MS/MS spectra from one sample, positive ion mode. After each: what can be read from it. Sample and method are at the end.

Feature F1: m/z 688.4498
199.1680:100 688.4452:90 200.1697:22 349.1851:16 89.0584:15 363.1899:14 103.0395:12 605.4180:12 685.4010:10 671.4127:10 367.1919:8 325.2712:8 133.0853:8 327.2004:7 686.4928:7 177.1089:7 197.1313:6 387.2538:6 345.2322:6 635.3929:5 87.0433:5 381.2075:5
Ion formula probably C32H66NO14+. This scan alone may not settle the call. Retention 339 s.
Annotated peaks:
  688.4452 precursor
  349.1851 C16H29O8+
  327.2004 C14H31O8+
  325.2712 C20H37O3+
  199.1680 C12H23O2+
  197.1313 C15H17+
  103.0395 C4H7O3+
  87.0433 C4H7O2+

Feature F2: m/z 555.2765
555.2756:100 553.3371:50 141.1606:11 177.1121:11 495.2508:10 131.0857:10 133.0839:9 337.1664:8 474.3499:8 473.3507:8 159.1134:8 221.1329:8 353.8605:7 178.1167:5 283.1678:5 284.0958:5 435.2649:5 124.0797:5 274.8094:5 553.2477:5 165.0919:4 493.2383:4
Ion formula probably C26H44NaO11+. This scan alone may not settle the call. Retention 347 s.

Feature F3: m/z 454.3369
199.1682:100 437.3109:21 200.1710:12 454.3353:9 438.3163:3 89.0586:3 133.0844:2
[M+NH4]+ of C22H44O8, probably CCCCCCCCCC(=O)OCCOCCOCCOCCOCCOCCO. Class: Fatty Acyls. Retention 335 s.
Annotated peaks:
  454.3353 precursor
  437.3109 C22H45O8+ (loss of NH3)
  199.1682 C12H23O2+ from *CCOC(=O)CCCCCCCCC
Chance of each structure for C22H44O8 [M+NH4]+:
  77% CCCCCCCCCC(=O)OCCOCCOCCOCCOCCOCCO
  23% not listed

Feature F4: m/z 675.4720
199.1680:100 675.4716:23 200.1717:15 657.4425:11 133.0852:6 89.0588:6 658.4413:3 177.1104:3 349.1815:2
[M+NH4]+ of C32H64O13; best candidate, uncertain: CCCCCCCCCC(=O)OCCOCCOCCOCCOCCOCCOCCOCCOCCOCCOCCO. What was isolated is the M+1 isotope of that ion. Retention 337 s.

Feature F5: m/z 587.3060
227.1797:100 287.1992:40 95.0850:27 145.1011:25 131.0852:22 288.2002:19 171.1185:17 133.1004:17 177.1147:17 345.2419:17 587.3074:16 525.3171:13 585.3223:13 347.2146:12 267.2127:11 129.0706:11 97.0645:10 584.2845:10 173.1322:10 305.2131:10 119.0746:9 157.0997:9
Ion formula probably C29H47O12+. Retention 346 s.
Annotated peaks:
  587.3074 precursor
  345.2419 C22H33O3+
  287.1992 C19H27O2+
  227.1797 C17H23+
  173.1322 C13H17+
  145.1011 C11H13+
  133.1004 C10H13+
  131.0852 C10H11+
  129.0706 C10H9+
  97.0645 C6H9O+
  95.0850 C7H11+

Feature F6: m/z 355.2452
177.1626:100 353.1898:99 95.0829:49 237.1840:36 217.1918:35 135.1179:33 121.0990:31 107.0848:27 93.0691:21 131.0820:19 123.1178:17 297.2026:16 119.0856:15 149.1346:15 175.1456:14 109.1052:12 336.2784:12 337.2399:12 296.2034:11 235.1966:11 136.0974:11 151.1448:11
Ion formula probably C20H35O5+. This scan alone may not settle the call. Much of the strong signal is not assigned to this ion. Retention 340 s.

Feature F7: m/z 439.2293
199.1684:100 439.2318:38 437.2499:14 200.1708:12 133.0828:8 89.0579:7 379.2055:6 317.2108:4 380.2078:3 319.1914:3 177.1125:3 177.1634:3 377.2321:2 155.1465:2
Ion formula probably C21H36NaO8+. This scan alone may not settle the call. Retention 339 s.
Annotated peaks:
  439.2318 precursor
  317.2108 C20H29O3+
  199.1684 C12H23O2+

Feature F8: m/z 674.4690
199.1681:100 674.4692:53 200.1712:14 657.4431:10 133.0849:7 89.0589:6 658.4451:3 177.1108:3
[M+NH4]+ of C32H64O13, probably CCCCCCCCCC(=O)OCCOCCOCCOCCOCCOCCOCCOCCOCCOCCOCCO. Class: Fatty Acyls. Retention 336 s.
Annotated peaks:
  674.4692 precursor
  657.4431 C32H65O13+ (loss of NH3)
  199.1681 C12H23O2+ from *CCOC(=O)CCCCCCCCC
  89.0589 C4H9O2+ from *CCOCCO
Chance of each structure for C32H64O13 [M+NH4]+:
  76% CCCCCCCCCC(=O)OCCOCCOCCOCCOCCOCCOCCOCCOCCOCCOCCO
  24% not listed

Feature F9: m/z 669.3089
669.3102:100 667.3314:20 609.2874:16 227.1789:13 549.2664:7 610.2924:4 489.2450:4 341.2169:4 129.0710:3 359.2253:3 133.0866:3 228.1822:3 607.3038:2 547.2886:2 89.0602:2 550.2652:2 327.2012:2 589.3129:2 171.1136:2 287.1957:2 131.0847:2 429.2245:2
Ion formula probably C31H50NaO14+. Retention 344 s.
Annotated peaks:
  669.3102 precursor
  609.2874 C29H46NaO12+ (loss of C2H4O2)
  607.3038 C30H48NaO11+ (loss of CH2O3)
  489.2450 C25H38NaO8+
  429.2245 C23H34NaO6+
  341.2169 C15H33O8+
  327.2012 C14H31O8+
  287.1957 C17H28NaO2+
  227.1789 C17H23+
  131.0847 C10H11+
  89.0602 C4H9O2+

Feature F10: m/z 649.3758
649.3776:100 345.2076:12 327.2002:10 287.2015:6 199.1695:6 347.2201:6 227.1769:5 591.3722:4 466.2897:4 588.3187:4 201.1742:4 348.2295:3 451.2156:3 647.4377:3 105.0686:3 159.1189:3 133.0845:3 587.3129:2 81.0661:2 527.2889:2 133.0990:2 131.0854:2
Ion formula probably C30H58NaO13+. This scan alone may not settle the call. Retention 338 s.
Annotated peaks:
  649.3776 precursor
  348.2295 C21H32O4+•
  345.2076 C21H29O4+
  327.2002 C14H31O8+
  287.2015 C19H27O2+
  199.1695 C12H23O2+
  131.0854 C10H11+

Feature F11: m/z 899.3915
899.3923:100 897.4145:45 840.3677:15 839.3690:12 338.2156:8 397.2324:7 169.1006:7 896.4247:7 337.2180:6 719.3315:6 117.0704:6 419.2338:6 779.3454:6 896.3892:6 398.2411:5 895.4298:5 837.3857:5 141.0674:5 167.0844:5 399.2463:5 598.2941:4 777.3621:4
Ion formula probably C41H64NaO20+. This scan alone may not settle the call. Retention 341 s.

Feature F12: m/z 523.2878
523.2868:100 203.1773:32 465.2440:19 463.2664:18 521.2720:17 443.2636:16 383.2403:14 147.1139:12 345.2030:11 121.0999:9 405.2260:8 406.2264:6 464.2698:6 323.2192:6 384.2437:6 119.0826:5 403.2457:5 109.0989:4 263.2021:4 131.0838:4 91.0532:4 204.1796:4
C26H44NaO9+; most likely C26H44O9 as [M+Na]+. No structure assigned. Retention 347 s.
Annotated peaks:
  523.2868 precursor
  465.2440 C23H38NaO8+ (loss of C3H6O)
  463.2664 C24H40NaO7+ (loss of C2H4O2)
  443.2636 C23H39O8+ (loss of C3H5NaO)
  345.2030 C19H30NaO4+
  121.0999 C9H13+
  91.0532 C7H7+

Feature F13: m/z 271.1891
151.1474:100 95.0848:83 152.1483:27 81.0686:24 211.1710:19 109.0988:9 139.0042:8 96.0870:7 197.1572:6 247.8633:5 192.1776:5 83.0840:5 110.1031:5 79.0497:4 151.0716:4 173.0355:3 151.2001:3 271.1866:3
Ion formula C15H27O4+; adduct and structure open. This scan alone may not settle the call. Retention 344 s.
Annotated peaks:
  151.1474 C11H19+
  95.0848 C7H11+
Chance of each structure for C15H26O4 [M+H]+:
  10% methyl 2-acetyloxy-1-hexylcyclopentane-1-carboxylate, CCCCCCC1(C(=O)OC)CCCC1OC(C)=O
  6% CC(=O)OCCC1C(C)(C)CCCC1(C)OC(C)=O
  4% COC(=O)CCC1(C)C(C(=O)OC)CCC(C)C1C
  80% not listed

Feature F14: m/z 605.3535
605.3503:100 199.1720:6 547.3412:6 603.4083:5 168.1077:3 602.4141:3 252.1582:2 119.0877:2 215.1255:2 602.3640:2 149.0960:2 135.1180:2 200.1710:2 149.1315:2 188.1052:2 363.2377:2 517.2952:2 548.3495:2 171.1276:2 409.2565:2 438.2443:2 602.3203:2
Ion formula probably C28H54NaO12+. This scan alone may not settle the call. Retention 339 s.

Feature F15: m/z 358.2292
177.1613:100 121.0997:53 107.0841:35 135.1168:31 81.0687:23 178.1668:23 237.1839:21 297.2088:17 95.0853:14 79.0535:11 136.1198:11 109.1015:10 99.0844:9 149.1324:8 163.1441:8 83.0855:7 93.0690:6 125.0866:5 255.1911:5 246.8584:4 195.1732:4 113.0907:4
Low-mass fragments fit 149.1324 C11H17+, 135.1168 C10H15+, 109.1015 C8H13+, 95.0853 C7H11+, 93.0690 C7H9+, 83.0855 C6H11+, 79.0535 C6H7+. Retention 341 s.

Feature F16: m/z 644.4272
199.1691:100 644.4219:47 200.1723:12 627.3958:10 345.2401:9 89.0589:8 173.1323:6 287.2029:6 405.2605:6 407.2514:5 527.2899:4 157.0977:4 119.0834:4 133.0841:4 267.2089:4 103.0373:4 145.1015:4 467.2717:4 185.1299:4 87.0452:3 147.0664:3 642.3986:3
Low-mass fragments fit 173.1323 C13H17+, 89.0589 C4H9O2+. Retention 338 s.

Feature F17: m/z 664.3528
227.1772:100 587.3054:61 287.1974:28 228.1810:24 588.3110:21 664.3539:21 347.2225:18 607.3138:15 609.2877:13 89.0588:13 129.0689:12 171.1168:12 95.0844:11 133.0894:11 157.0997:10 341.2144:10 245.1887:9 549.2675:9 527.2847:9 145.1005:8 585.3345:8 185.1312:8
Ion formula probably C31H54NO14+. Another ion of the same compound would help confirm this. Retention 344 s.

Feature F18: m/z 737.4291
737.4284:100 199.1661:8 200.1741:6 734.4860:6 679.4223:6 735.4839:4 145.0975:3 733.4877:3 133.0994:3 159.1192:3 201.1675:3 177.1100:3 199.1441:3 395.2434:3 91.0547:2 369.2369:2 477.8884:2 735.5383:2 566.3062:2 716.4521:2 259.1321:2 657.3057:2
Ion formula probably C34H66NaO15+. Another ion of the same compound would help confirm this. Retention 338 s.

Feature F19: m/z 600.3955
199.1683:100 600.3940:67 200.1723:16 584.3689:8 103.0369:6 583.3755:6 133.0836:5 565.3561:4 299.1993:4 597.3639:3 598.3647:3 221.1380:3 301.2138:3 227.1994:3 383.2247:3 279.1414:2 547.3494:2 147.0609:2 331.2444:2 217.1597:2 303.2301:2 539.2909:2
[M+NH4]+ of C28H54O12, probably CCCCCCCCCC(=O)OCCOCCOCCOCCOCCOCCOCCOCCOCC(=O)O. Class: Carboxylic acids and derivatives. Retention 338 s.
Annotated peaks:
  600.3940 precursor
  565.3561 C28H53O11+ (loss of H2O + NH3)
  199.1683 C12H23O2+ from *CCOC(=O)CCCCCCCCC
Chance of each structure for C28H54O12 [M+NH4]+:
  76% CCCCCCCCCC(=O)OCCOCCOCCOCCOCCOCCOCCOCCOCC(=O)O
  24% not listed

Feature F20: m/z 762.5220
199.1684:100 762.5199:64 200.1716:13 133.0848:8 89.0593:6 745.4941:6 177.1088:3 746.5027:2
[M+NH4]+ of C36H72O15, probably CCCCCCCCCC(=O)OCCOCCOCCOCCOCCOCCOCCOCCOCCOCCOCCOCCOCCO. Class: Fatty Acyls. Retention 337 s.
Annotated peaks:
  762.5199 precursor
  745.4941 C36H73O15+ (loss of NH3)
  199.1684 C12H23O2+ from *CCOC(=O)CCCCCCCCC
  89.0593 C4H9O2+ from *CCOCCO
Chance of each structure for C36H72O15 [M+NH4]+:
  73% CCCCCCCCCC(=O)OCCOCCOCCOCCOCCOCCOCCOCCOCCOCCOCCOCCOCCO
  27% not listed

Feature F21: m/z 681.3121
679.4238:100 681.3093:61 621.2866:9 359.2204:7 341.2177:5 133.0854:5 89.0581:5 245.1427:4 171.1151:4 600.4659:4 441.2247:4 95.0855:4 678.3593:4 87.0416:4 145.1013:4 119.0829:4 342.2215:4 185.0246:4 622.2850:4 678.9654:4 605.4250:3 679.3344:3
Ion formula probably C32H50NaO14+. This scan alone may not settle the call. Retention 341 s.

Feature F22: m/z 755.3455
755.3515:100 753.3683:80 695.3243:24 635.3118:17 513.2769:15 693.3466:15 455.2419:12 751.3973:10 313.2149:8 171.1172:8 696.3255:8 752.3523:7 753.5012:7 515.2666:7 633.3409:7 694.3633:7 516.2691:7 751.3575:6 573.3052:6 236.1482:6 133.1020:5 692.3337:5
Losses from the precursor: C2H4O2 to 695.3243. Low-mass fragments fit 171.1172 C13H15+. Retention 343 s.

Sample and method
Instrument: maXis
Study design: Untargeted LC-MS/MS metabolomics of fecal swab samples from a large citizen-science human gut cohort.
Run type: blank
Project: AmericanGut3K dataset
Keywords: Fecal
